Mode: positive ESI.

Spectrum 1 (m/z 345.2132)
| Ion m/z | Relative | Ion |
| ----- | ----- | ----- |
| 246.1447 | 54 | C10H20N3O4+ loss of C5H9NO |
| 229.1169 | 28 |  |
| 213.1802 | 33 |  |
| 213.1597 | 511 | C11H21N2O2+ |
| 201.0603 | 25 |  |
| 185.1647 | 406 | C10H21N2O+ |
| 133.0608 | 290 | C4H9N2O3+ |
| 129.1021 | 32 |  |
| 116.0707 | 38 |  |
| 87.0554 | 30 |  |
| 86.0964 | 999 | C5H12N+ |
| 84.0808 | 31 |  |
| 84.0444 | 30 |  |
| 72.0808 | 654 | C4H10N+ |
| 71.0685 | 45 |  |
| 70.0652 | 281 | C4H8N+ |
| 69.0699 | 35 |  |
| 55.0545 | 39 |  |
Result: C15H29N4O5+; most likely C15H28N4O5 as [M+H]+. No structure assigned. (p = 0.98). Observed at 1.6 min.
Ranked candidates for C15H28N4O5 [M+H]+: Val-Leu-Asn, CC(C)CC(NC(=O)C(N)C(C)C)C(=O)NC(CC(N)=O)C(=O)O: 21%; Val-Ile-Asn, CCC(C)C(NC(=O)C(N)C(C)C)C(=O)NC(CC(N)=O)C(=O)O: 8%; something else: 71%

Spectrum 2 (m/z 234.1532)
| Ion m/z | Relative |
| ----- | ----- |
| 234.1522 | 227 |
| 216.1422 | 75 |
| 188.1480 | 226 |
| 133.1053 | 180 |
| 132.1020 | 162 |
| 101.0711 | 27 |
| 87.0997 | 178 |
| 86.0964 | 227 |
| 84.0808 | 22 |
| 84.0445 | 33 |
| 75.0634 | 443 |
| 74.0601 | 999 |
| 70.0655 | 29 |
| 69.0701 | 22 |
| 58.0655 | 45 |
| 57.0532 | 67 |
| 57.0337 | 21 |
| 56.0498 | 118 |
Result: [M+H]+ of C10H20N2O4; a weak lead is Ile-Thr, CCC(C)C(N)C(=O)NC(C(=O)O)C(C)O or something close to it. What was isolated is the M+1 isotope of that ion. (p = 0.50). Observed at 2.2 min.

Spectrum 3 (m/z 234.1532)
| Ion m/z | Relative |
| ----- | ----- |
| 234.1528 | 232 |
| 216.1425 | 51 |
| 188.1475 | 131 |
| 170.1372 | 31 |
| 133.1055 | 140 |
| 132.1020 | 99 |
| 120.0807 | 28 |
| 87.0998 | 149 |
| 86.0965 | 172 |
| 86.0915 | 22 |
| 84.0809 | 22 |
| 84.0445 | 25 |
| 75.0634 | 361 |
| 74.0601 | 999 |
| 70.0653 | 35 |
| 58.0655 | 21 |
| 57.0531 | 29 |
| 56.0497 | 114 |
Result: [M+H]+ of C10H20N2O4; a weak lead is Ile-Thr, CCC(C)C(N)C(=O)NC(C(=O)O)C(C)O or something close to it. Likely class: Carboxylic acids and derivatives. What was isolated is the M+1 isotope of that ion. (p = 0.50). Observed at 2.6 min.

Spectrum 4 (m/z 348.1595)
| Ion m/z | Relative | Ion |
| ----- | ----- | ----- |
| 233.0956 | 384 | C9H17N2O3S+ |
| 217.0820 | 156 | C8H13N2O5+ |
| 205.1007 | 298 | C8H17N2O2S+ |
| 189.0872 | 41 | C7H13N2O4+ |
| 171.0768 | 56 | C7H11N2O3+ |
| 157.0973 | 592 | C7H13N2O2+ |
| 132.1020 | 71 | C6H14NO2+ |
| 116.0707 | 999 | C5H10NO2+ |
| 113.0709 | 67 | C5H9N2O+ |
| 110.0712 | 61 | C5H8N3+ |
| 104.0529 | 95 | C4H10NS+ |
| 101.0711 | 195 | C4H9N2O+ |
| 86.0965 | 146 | C5H12N+ |
| 84.0444 | 115 | C4H6NO+ |
| 74.0601 | 246 | C3H8NO+ |
| 72.0809 | 83 | C4H10N+ |
| 70.0652 | 384 | C4H8N+ |
| 56.0498 | 151 | C3H6N+ |
Result: [M+H]+ of C14H25N3O5S; a weak lead is Thr-Met-Pro, CSCCC(NC(=O)C(N)C(C)O)C(=O)N1CCCC1C(=O)O or something close to it. (p = 0.52). Observed at 3.2 min.
Ranked candidates for C14H25N3O5S [M+H]+: Thr-Met-Pro, CSCCC(NC(=O)C(N)C(C)O)C(=O)N1CCCC1C(=O)O: 52%; something else: 48%

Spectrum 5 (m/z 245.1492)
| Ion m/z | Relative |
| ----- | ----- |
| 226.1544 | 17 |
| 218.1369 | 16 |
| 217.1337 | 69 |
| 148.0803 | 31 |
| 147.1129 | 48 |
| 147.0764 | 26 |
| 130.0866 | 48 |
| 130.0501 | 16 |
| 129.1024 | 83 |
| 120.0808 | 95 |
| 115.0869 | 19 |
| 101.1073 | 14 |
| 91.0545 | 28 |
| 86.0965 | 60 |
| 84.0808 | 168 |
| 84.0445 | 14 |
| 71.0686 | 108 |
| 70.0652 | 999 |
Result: Fragments with one fitting formula: 129.1024 C6H13N2O+, 86.0965 C5H12N+, 84.0808 C5H10N+, 70.0652 C4H8N+. Commonly read as 84.0808 (lysine or pipecolate immonium), 70.0652 (proline immonium), though other structures fit. Tentative formulas, best first: C11H21N2O4+ (score 0.11, explains 76%). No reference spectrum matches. Observed at 3.2 min.

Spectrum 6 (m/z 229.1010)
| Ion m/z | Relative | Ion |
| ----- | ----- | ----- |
| 229.1005 | 45 | C10H17N2O2S+ (precursor) |
| 181.0972 | 999 | C9H13N2O2+ loss of CH4S |
| 153.1023 | 38 |  |
| 125.0710 | 154 | C6H9N2O+ |
| 84.0444 | 31 |  |
| 70.0652 | 113 | C4H8N+ |
Result: [M+H]+ of C10H16N2O2S; a weak lead is cyclo(methionylpropyl), CSCCC1NC(=O)C2CCCN2C1=O or something close to it. (p = 0.60). Observed at 3.8 min.
Ranked candidates for C10H16N2O2S [M+H]+: cyclo(methionylpropyl), CSCCC1NC(=O)C2CCCN2C1=O: 60%; something else: 40%

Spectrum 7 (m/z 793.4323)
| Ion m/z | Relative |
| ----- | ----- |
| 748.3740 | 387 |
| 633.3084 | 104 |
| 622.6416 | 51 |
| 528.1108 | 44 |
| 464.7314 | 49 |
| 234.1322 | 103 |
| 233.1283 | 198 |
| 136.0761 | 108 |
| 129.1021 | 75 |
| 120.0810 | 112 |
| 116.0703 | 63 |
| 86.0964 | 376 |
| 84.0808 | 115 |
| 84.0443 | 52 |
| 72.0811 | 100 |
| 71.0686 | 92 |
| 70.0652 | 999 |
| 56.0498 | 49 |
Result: Mass differences fit C2H7N to 748.3740. Fragments with one fitting formula: 136.0761 C8H10NO+, 129.1021 C6H13N2O+, 120.0810 C8H10N+, 116.0703 C5H10NO2+, 86.0964 C5H12N+, 84.0808 C5H10N+, 84.0443 C4H6NO+, 72.0811 C4H10N+, 70.0652 C4H8N+. Commonly read as 86.0964 (leucine or isoleucine immonium), 70.0652 (proline immonium), though other structures fit. Formula: undetermined. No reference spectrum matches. Observed at 5.1 min.

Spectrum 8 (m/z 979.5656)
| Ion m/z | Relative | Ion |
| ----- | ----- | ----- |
| 973.5034 | 102 |  |
| 698.3870 | 138 |  |
| 245.1291 | 102 | C14H17N2O2+ |
| 227.1028 | 103 | C10H15N2O4+ |
| 217.1338 | 134 | C13H17N2O+ |
| 195.1134 | 79 | C10H15N2O2+ |
| 183.1493 | 80 | C10H19N2O+ |
| 126.0551 | 129 | C6H8NO2+ |
| 120.0806 | 259 | C8H10N+ |
| 116.0707 | 101 | C5H10NO2+ |
| 98.0603 | 152 | C5H8NO+ |
| 86.0964 | 422 | C5H12N+ |
| 84.0808 | 85 | C5H10N+ |
| 84.0444 | 135 | C4H6NO+ |
| 83.0603 | 83 | C4H7N2+ |
| 72.0809 | 145 | C4H10N+ |
| 71.0686 | 70 |  |
| 70.0652 | 999 | C4H8N+ |
Result: Best ion formula, uncertain: C54H75N8O9+. (p = 0.57). Observed at 5.3 min.

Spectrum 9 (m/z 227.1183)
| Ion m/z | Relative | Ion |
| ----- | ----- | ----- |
| 227.1179 | 562 | C14H15N2O+ (precursor) |
| 181.1339 | 34 |  |
| 162.9675 | 152 |  |
| 153.1384 | 26 |  |
| 144.9569 | 38 |  |
| 133.9650 | 50 |  |
| 132.9573 | 50 |  |
| 130.0653 | 999 | C9H8N+ loss of C5H7NO |
| 118.9776 | 42 |  |
| 105.9472 | 26 |  |
| 100.9673 | 61 |  |
| 70.0652 | 701 | C4H8N+ |
| 59.9408 | 37 |  |
Result: Best ion formula, uncertain: C14H15N2O+. Another ion of the same compound would help confirm this. (p = 0.90). Observed at 5.4 min.

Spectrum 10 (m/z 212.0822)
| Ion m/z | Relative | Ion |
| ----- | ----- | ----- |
| 212.0806 | 407 | C12H10N3O+ (precursor) |
| 194.0811 | 60 |  |
| 185.0711 | 999 | C11H9N2O+ loss of HCN |
| 171.1122 | 113 |  |
| 167.0608 | 198 | C11H7N2+ loss of CH3NO |
| 149.1319 | 59 |  |
| 140.0497 | 63 | C10H6N+ loss of C2H4N2O |
| 128.8895 | 60 |  |
| 87.1001 | 92 |  |
| 86.0963 | 105 |  |
| 82.8693 | 57 |  |
| 71.0687 | 76 |  |
| 70.0651 | 82 |  |
Result: Best ion formula, uncertain: C12H10N3O+. This spectrum alone may not be enough to confirm it. (p = 0.84). Observed at 5.4 min.
Ranked candidates for C12H9N3O [M+H]+: 9H-Pyrido[3,4-b]indole-1-carboxamide, NC(=O)c1nccc2c1[nH]c1ccccc12: 18%; 9H-pyrido[3,4-b]indole-3-carboxamide, NC(=O)c1cc2c(cn1)[nH]c1ccccc12: 9%; something else: 73%

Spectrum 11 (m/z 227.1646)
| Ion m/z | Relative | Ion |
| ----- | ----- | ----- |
| 227.1637 | 64 | C13H23O3+ (precursor) |
| 209.1537 | 999 | C13H21O2+ loss of H2O |
| 180.9780 | 40 |  |
| 162.9673 | 182 |  |
| 153.0915 | 80 | C9H13O2+ loss of C4H10O |
| 127.1220 | 24 |  |
| 125.0968 | 34 |  |
| 118.9783 | 31 |  |
| 116.9616 | 27 |  |
| 115.9543 | 53 |  |
| 100.9670 | 50 |  |
| 100.1123 | 36 |  |
| 86.0963 | 37 |  |
| 70.0654 | 48 |  |
| 69.0699 | 36 |  |
| 67.0547 | 24 |  |
| 59.9408 | 45 |  |
| 57.0703 | 128 | C4H9+ |
Result: Best ion formula, uncertain: C13H23O3+. Another ion of the same compound would help confirm this. (p = 0.87). Observed at 5.5 min.

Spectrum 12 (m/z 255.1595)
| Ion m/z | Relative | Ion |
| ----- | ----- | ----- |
| 255.1579 | 143 | C14H23O4+ (precursor) |
| 195.1381 | 999 | C12H19O2+ loss of C2H4O2 |
| 193.1598 | 43 |  |
| 167.1433 | 83 | C11H19O+ loss of C3H4O3 |
| 151.1483 | 104 | C11H19+ |
| 149.1323 | 160 | C11H17+ |
| 139.0755 | 142 | C8H11O2+ |
| 137.0964 | 76 | C9H13O+ |
| 125.0963 | 50 | C8H13O+ |
| 111.0806 | 38 |  |
| 109.1013 | 199 | C8H13+ |
| 107.0856 | 64 | C8H11+ |
| 95.0858 | 110 | C7H11+ |
| 83.0854 | 59 | C6H11+ |
| 81.0702 | 32 |  |
| 69.0700 | 46 | C5H9+ |
| 59.0494 | 36 |  |
| 57.0702 | 203 | C4H9+ |
Result: C14H23O4+; most likely C14H22O4 as [M+H]+. No structure assigned. (p = 0.90). Observed at 6.1 min.

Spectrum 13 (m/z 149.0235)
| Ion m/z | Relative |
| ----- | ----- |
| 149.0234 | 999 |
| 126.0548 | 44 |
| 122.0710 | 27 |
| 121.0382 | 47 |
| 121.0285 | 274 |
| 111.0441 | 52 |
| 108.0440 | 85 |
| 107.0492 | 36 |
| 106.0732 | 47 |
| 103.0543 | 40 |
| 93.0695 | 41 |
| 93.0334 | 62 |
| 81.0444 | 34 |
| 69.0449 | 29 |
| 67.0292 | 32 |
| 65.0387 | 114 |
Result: Ion formula C8H5O3+; adduct and structure open. Observed at 8.1 min.

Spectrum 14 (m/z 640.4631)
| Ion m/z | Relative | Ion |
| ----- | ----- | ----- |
| 640.4621 | 975 | C32H66NO11+ (precursor) |
| 520.0511 | 72 |  |
| 262.1017 | 66 |  |
| 244.9288 | 70 |  |
| 185.1535 | 833 | C11H21O2+ |
| 171.1384 | 344 | C10H19O2+ |
| 157.1224 | 999 | C9H17O2+ |
| 57.0701 | 202 | C4H9+ |
| 51.0424 | 50 |  |
Result: Likely CCCCCCCCC(=O)OCCOCCOCCOCCOCCOCCOCCOCCOC(=O)CCCCCC (C32H62O11, [M+NH4]+). Likely class: Fatty Acyls. (p = 0.75). Observed at 8.5 min.
Ranked candidates for C32H62O11 [M+NH4]+: CCCCCCCCC(=O)OCCOCCOCCOCCOCCOCCOCCOCCOC(=O)CCCCCC: 75%; something else: 25%

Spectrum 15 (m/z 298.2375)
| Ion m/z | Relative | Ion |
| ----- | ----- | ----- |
| 280.2256 | 311 |  |
| 280.1525 | 74 |  |
| 267.2093 | 70 |  |
| 262.2139 | 85 |  |
| 257.2676 | 65 |  |
| 238.2154 | 967 |  |
| 221.1897 | 229 | C15H25O+ loss of C2H7NO2 |
| 220.2056 | 999 | C15H26N+ loss of C2H6O3 |
| 178.1581 | 109 | C12H20N+ |
| 166.1588 | 287 | C11H20N+ |
| 164.1433 | 105 | C11H18N+ |
| 149.1202 | 92 |  |
| 133.9747 | 78 |  |
| 86.0963 | 239 | C5H12N+ |
Result: Best ion formula, uncertain: C17H32NO3+. Another ion of the same compound would help confirm this. (p = 0.85). Observed at 8.6 min.

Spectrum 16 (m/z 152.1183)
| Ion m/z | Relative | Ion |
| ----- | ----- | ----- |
| 152.1179 | 857 | C8H14N3+ (precursor) |
| 135.0914 | 172 | C8H11N2+ loss of NH3 |
| 134.0710 | 161 |  |
| 122.0712 | 940 | C6H8N3+ loss of C2H6 |
| 111.0916 | 417 | C6H11N2+ loss of C2H3N |
| 111.0792 | 140 |  |
| 111.0553 | 224 |  |
| 110.0713 | 999 | C5H8N3+ loss of C3H6 |
| 109.0760 | 338 | C6H9N2+ loss of C2H5N |
| 97.0760 | 458 | C5H9N2+ loss of C3H5N |
| 97.0095 | 479 |  |
| 93.0446 | 148 | C5H5N2+ loss of C3H9N |
| 88.0042 | 347 |  |
| 83.0603 | 311 | C4H7N2+ loss of C4H7N |
| 81.0447 | 138 | C4H5N2+ loss of C4H9N |
| 70.0651 | 265 | C4H8N+ loss of C4H6N2 |
| 68.0495 | 154 | C4H6N+ loss of C4H8N2 |
| 56.0498 | 151 | C3H6N+ loss of C5H8N2 |
Result: Best ion formula, uncertain: C8H14N3+. (p = 0.75). Observed at 10.0 min.

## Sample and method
Organism or sample type: Pseudomonas aeruginosa
Acquired on: Q Exactive
Sample metadata: medium: Lysogeny Broth (LB); strain: isolate VVP68; extract: methanol; material: culture; health: cystic fibrosis clinical isolate
Dataset: P aeruginosa specialized metabolome
